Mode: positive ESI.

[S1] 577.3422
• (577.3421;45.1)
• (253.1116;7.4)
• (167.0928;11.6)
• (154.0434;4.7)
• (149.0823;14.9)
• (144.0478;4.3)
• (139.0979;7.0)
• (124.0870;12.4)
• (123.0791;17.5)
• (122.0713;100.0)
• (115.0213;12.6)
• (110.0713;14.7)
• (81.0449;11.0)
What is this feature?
Ranked ion formulas (unconfirmed): C30H49N4O5S+ 0.24. Low-mass fragments fit 167.0928 C7H11N4O+, 149.0823 C7H9N4+, 139.0979 C6H11N4+, 124.0870 C6H10N3+, 122.0713 C6H8N3+, 110.0713 C5H8N3+, 81.0449 C4H5N2+. Retention time: 556 s.

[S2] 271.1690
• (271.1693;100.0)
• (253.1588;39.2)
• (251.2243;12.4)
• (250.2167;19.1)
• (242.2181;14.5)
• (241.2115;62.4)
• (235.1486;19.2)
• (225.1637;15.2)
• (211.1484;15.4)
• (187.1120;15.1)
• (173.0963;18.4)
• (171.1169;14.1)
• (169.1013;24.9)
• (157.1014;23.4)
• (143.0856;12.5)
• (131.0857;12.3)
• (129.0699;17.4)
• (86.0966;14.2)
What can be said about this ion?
Neutral losses: H2O to 253.1588, 2 H2O to 235.1486, CH2O2 to 225.1637, C2H4O2 to 211.1484. Low-mass fragments fit 171.1169 C13H15+, 169.1013 C13H13+, 157.1014 C12H13+, 143.0856 C11H11+, 131.0857 C10H11+, 129.0699 C10H9+, 86.0966 C5H12N+. Retention time: 558 s.

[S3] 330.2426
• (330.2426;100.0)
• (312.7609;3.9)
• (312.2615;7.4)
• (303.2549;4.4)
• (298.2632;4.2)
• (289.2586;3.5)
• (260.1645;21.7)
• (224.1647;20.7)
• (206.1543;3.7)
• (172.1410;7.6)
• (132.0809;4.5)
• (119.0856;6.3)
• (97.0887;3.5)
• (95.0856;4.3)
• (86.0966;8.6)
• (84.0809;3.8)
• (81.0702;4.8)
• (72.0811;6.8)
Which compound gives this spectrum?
Tentative composition C21H32NO2+. This ion alone may not settle the call. Confidence 0.72. Retention time: 558 s.
Annotated peaks: 330.2426: C21H32NO2+ (precursor); 260.1645: C16H22NO2+ loss of C5H10; 224.1647: C13H22NO2+; 206.1543: C13H20NO+; 132.0809: C9H10N+; 119.0856: C9H11+; 95.0856: C7H11+; 86.0966: C5H12N+; 84.0809: C5H10N+; 81.0702: C6H9+; 72.0811: C4H10N+

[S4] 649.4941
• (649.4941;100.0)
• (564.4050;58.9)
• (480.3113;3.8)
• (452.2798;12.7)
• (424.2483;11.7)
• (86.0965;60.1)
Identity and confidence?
Ranked ion formulas (unconfirmed): C41H65N2O4+ 0.41. Low-mass fragments fit 86.0965 C5H12N+. Retention time: 560 s.

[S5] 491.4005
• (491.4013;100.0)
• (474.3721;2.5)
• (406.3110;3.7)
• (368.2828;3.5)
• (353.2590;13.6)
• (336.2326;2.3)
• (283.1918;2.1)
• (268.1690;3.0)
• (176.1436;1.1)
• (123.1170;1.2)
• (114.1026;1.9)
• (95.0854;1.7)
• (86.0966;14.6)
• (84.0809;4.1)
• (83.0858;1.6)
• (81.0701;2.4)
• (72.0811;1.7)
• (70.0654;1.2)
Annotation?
Tentative composition C33H51N2O+. Confidence 0.80. Retention time: 562 s.
Annotated peaks: 491.4013: C33H51N2O+ (precursor); 474.3721: C33H48NO+ loss of NH3; 406.3110: C28H40NO+ loss of C5H11N; 368.2828: C24H36N2O+•; 353.2590: C23H33N2O+; 336.2326: C23H30NO+; 268.1690: C18H22NO+; 176.1436: C12H18N+; 123.1170: C9H15+; 95.0854: C7H11+; 86.0966: C5H12N+; 84.0809: C5H10N+; 83.0858: C6H11+; 81.0701: C6H9+; 72.0811: C4H10N+; 70.0654: C4H8N+

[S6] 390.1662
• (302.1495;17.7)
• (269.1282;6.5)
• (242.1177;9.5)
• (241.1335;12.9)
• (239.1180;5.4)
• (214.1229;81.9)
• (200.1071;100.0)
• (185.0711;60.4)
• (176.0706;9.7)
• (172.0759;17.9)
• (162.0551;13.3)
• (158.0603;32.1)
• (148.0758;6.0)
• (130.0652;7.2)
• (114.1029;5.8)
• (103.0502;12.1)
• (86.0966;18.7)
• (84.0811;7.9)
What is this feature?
Ranked ion formulas (unconfirmed): C19H24N3O6+ 0.73. If right, neutral C19H23N3O6, [M+H]+. If C19H24N3O6+: assigned ions: 302.1495 C16H20N3O3+, 269.1282 C16H17N2O2+, 242.1177 C15H16NO2+, 241.1335 C15H17N2O+, 239.1180 C15H15N2O+, 214.1229 C14H16NO+, 200.1071 C13H14NO+, 185.0711 C11H9N2O+, 176.0706 C10H10NO2+, 172.0759 C11H10NO+, 162.0551 C9H8NO2+, 158.0603 C10H8NO+, 148.0758 C9H10NO+, 130.0652 C9H8N+, 114.1029 C5H12N3+, 103.0502 C3H7N2O2+, 86.0966 C5H12N+, 84.0811 C5H10N+. Retention time: 562 s.

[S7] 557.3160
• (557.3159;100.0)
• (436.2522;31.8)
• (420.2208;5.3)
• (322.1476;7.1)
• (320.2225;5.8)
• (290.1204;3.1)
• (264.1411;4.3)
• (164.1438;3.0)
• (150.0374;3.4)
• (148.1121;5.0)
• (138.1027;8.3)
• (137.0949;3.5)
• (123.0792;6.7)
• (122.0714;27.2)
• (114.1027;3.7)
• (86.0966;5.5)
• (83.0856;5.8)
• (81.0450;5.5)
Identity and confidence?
Low-mass fragments fit 164.1438 C11H18N+, 148.1121 C10H14N+, 138.1027 C7H12N3+, 122.0714 C6H8N3+, 114.1027 C5H12N3+, 86.0966 C5H12N+, 83.0856 C6H11+, 81.0450 C4H5N2+. Retention time: 563 s.

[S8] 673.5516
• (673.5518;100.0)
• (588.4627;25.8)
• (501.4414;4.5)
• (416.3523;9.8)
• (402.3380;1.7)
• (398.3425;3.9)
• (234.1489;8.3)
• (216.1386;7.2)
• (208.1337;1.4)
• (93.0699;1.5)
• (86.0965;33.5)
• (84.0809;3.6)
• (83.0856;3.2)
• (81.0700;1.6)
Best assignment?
Tentative composition C41H73N2O5+. Confidence 0.80. Retention time: 564 s.
Annotated peaks: 673.5518: C41H73N2O5+ (precursor); 588.4627: C36H62NO5+ loss of C5H11N; 501.4414: C32H57N2O2+; 416.3523: C27H46NO2+; 402.3380: C26H44NO2+; 398.3425: C27H44NO+; 234.1489: C14H20NO2+; 216.1386: C14H18NO+; 208.1337: C12H18NO2+; 93.0699: C7H9+; 86.0965: C5H12N+; 84.0809: C5H10N+; 83.0856: C6H11+; 81.0700: C6H9+

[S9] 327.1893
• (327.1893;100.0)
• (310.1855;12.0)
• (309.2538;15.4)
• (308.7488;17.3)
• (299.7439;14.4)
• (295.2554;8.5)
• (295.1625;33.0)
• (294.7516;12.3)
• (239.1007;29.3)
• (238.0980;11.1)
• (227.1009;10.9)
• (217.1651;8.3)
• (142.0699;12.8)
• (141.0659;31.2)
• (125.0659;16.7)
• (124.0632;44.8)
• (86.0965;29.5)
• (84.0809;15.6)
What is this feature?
Composition C19H24N3O2+; not identified further. The selected precursor is its M+1 isotope peak. Retention time: 564 s.

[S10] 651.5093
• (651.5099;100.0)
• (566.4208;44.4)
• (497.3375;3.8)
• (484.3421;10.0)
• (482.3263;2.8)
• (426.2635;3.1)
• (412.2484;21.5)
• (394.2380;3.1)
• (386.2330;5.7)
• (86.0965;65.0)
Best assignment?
Ranked ion formulas (unconfirmed): C41H67N2O4+ 0.16. Low-mass fragments fit 86.0965 C5H12N+. Retention time: 564 s.

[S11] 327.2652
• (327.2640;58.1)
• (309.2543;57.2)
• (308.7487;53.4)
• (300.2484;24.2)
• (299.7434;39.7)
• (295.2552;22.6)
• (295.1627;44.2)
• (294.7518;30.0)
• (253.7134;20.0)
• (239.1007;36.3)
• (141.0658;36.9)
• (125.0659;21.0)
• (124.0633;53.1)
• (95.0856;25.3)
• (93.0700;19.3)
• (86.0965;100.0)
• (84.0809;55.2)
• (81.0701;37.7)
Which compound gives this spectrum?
Ranked ion formulas (unconfirmed): C18H35N2O3+ 0.57. If right, neutral C18H34N2O3, [M+H]+. If C18H35N2O3+: peaks explained: 309.2543 C18H33N2O2+, 141.0658 C6H9N2O2+, 95.0856 C7H11+, 93.0700 C7H9+, 86.0965 C5H12N+, 84.0809 C5H10N+, 81.0701 C6H9+. Neutral losses: H2O to 309.2543. Retention time: 565 s.

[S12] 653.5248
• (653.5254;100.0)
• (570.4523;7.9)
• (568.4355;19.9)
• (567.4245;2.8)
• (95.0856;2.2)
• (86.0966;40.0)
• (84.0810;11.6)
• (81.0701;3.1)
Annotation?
Tentative composition C41H69N2O4+. Confidence 0.56. Retention time: 567 s.
Candidates for C41H68N2O4 [M+H]+, with the chance of each: CCCCCC(=O)NC(C(=O)NCCCCCCCCCCCC1Cc2cc(O)ccc2C2CCC3(C)C(O)CCC3C12)C(C)CC 0.39; not listed 0.61
Annotated peaks: 653.5254: C41H69N2O4+ (precursor); 570.4523: C36H60NO4+ loss of C5H9N; 568.4355: C36H58NO4+ loss of C5H11N; 95.0856: C7H11+; 86.0966: C5H12N+; 84.0810: C5H10N+; 81.0701: C6H9+

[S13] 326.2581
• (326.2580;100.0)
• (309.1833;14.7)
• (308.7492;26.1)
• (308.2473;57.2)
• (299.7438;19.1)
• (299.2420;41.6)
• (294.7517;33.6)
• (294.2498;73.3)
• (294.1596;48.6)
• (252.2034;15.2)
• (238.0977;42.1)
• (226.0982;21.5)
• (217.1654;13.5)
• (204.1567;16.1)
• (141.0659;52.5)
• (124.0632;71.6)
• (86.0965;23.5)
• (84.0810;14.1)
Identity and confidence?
Neutral losses: H2O to 308.2473. Low-mass fragments fit 86.0965 C5H12N+, 84.0810 C5H10N+. Retention time: 568 s.

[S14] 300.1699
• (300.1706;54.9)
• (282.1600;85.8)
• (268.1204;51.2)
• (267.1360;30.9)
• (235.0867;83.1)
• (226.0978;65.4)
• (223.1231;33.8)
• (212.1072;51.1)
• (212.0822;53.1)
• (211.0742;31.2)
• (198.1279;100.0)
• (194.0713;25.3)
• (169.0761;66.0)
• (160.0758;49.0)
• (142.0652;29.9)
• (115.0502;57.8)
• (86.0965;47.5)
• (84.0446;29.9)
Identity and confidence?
Probably not a sample metabolite as such: calcium adduct ion, CaC11H29N2O3Na+. Confidence 0.55. Retention time: 568 s.

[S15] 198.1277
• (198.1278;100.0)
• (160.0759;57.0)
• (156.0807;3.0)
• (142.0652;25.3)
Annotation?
Composition C14H16N+; not identified further. Retention time: 569 s.

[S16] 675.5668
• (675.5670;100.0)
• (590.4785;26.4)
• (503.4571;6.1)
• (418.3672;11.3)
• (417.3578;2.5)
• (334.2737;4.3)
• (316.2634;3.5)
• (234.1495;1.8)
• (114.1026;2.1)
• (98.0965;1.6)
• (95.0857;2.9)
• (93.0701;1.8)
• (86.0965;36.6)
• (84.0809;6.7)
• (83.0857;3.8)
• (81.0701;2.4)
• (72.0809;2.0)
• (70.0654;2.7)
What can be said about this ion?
Ranked ion formulas (unconfirmed): C41H75N2O5+ 0.52. If C41H75N2O5+: fragment formulas: 590.4785 C36H64NO5+, 503.4571 C32H59N2O2+, 418.3672 C27H48NO2+, 417.3578 C24H49O5+, 334.2737 C21H36NO2+, 316.2634 C21H34NO+, 234.1495 C14H20NO2+, 98.0965 C6H12N+, 95.0857 C7H11+, 93.0701 C7H9+, 86.0965 C5H12N+, 84.0809 C5H10N+, 83.0857 C6H11+, 81.0701 C6H9+, 72.0809 C4H10N+, 70.0654 C4H8N+. Retention time: 570 s.

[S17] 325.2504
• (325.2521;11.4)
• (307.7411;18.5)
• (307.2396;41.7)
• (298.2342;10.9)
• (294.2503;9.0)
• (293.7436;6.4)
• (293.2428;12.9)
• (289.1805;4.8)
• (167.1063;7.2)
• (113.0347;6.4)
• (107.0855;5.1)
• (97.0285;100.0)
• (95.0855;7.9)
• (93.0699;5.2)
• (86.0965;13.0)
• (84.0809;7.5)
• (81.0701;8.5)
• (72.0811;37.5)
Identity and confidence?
Neutral losses: H2O to 307.2396. Low-mass fragments fit 113.0347 C4H5N2O2+, 107.0855 C8H11+, 97.0285 C5H5O2+, 95.0855 C7H11+, 93.0699 C7H9+, 86.0965 C5H12N+, 84.0809 C5H10N+, 81.0701 C6H9+, 72.0811 C4H10N+. Retention time: 570 s.

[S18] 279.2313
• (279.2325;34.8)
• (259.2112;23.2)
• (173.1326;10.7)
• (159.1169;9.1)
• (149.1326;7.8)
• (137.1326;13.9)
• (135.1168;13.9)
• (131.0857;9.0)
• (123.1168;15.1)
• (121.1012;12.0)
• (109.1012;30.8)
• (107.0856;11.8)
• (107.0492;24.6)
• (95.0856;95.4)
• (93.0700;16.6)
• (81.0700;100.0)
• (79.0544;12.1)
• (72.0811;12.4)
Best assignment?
Probably FA 18:3, C18H30O2, as [M+H]+. Confidence 0.82. Retention time: 571 s.
Annotated peaks: 279.2325: C18H31O2+ (precursor); 149.1326: C11H17+; 137.1326: C10H17+; 135.1168: C10H15+; 131.0857: C10H11+; 123.1168: C9H15+; 121.1012: C9H13+; 109.1012: C8H13+; 107.0856: C8H11+; 107.0492: C7H7O+; 95.0856: C7H11+; 93.0700: C7H9+; 81.0700: C6H9+; 79.0544: C6H7+

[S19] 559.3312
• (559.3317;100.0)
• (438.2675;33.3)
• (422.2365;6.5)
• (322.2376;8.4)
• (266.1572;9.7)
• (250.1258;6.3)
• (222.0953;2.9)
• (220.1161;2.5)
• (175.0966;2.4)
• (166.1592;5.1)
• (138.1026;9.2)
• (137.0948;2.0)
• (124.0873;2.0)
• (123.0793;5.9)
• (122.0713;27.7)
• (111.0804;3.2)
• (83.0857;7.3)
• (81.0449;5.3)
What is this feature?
Ranked ion formulas (unconfirmed): C30H47N4O4S+ 0.09. Low-mass fragments fit 166.1592 C11H20N+, 138.1026 C7H12N3+, 122.0713 C6H8N3+, 111.0804 C7H11O+, 83.0857 C6H11+, 81.0449 C4H5N2+. Retention time: 571 s.

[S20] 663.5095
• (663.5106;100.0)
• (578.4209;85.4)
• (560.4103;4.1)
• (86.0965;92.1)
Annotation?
Ranked ion formulas (unconfirmed): C42H67N2O4+ 0.46. Low-mass fragments fit 86.0965 C5H12N+. Retention time: 572 s.

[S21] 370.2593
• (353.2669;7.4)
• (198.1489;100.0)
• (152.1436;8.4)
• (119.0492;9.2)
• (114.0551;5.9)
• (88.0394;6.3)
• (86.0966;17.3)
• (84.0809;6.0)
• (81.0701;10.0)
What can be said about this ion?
Tentative composition C20H36NO5+. Confidence 0.79. Retention time: 575 s.
Annotated peaks: 198.1489: C11H20NO2+; 152.1436: C10H18N+; 119.0492: C8H7O+; 114.0551: C5H8NO2+; 88.0394: C3H6NO2+; 86.0966: C5H12N+; 84.0809: C5H10N+; 81.0701: C6H9+

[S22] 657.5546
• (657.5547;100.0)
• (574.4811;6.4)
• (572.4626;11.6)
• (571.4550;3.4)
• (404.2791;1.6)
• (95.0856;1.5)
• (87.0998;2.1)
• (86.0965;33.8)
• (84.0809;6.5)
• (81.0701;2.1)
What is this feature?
Ranked ion formulas (unconfirmed): C36H73N4O6+ 0.19. Low-mass fragments fit 86.0965 C5H12N+, 84.0809 C5H10N+, 81.0701 C6H9+. Retention time: 577 s.

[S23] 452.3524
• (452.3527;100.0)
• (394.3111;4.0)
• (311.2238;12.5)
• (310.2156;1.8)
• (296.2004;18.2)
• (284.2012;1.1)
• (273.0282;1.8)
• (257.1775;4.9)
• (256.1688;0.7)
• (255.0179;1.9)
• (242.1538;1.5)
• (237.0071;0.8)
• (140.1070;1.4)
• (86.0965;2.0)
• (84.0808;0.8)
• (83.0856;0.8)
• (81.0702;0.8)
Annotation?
Tentative composition C30H46NO2+. Confidence 0.75. Retention time: 578 s.
Candidates for C30H45NO2 [M+H]+, with the chance of each: 5-(5-heptyl-1,3-dioxan-2-yl)-2-(2-octan-4-ylphenyl)pyridine, CCCCCCCC1COC(c2ccc(-c3ccccc3C(CCC)CCCC)nc2)OC1 0.10; not listed 0.90
Annotated peaks: 452.3527: C30H46NO2+ (precursor); 394.3111: C27H40NO+ loss of C3H6O; 311.2238: C21H29NO+•; 310.2156: C21H28NO+; 296.2004: C20H26NO+; 284.2012: C19H26NO+; 257.1775: C17H23NO+•; 256.1688: C17H22NO+; 242.1538: C16H20NO+; 140.1070: C8H14NO+; 86.0965: C5H12N+; 84.0808: C5H10N+; 83.0856: C6H11+; 81.0702: C6H9+

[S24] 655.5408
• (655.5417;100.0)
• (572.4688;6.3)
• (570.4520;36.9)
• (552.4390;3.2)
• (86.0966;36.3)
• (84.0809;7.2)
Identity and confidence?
Tentative composition C41H71N2O4+. Confidence 0.54. Retention time: 581 s.
Annotated peaks: 655.5417: C41H71N2O4+ (precursor); 572.4688: C36H62NO4+ loss of C5H9N; 570.4520: C36H60NO4+ loss of C5H11N; 552.4390: C36H58NO3+; 86.0966: C5H12N+; 84.0809: C5H10N+

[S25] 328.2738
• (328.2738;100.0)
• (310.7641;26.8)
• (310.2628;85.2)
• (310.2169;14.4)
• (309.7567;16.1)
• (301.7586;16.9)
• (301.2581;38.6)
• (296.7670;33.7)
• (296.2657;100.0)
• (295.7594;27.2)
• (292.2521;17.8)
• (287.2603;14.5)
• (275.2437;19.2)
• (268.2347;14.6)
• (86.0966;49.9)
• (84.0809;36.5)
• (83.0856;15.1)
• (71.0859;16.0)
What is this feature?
Neutral losses: H2O to 310.2628, 2 H2O to 292.2521. Low-mass fragments fit 86.0966 C5H12N+, 84.0809 C5H10N+, 83.0856 C6H11+, 71.0859 C5H11+. Retention time: 582 s.

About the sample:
Sample origin: Ampelomyces
Instrument: Q Exactive
Study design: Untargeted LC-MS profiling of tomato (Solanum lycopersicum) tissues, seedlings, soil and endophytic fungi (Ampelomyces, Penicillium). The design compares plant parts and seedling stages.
Sample metadata: method: Scherzo column, positive ESI, Q Exactive; extract: methanol-water (1:1); material: fungal Mycelia; time: 24 h
Title: Tomato Endophyte Positive Mode
MassIVE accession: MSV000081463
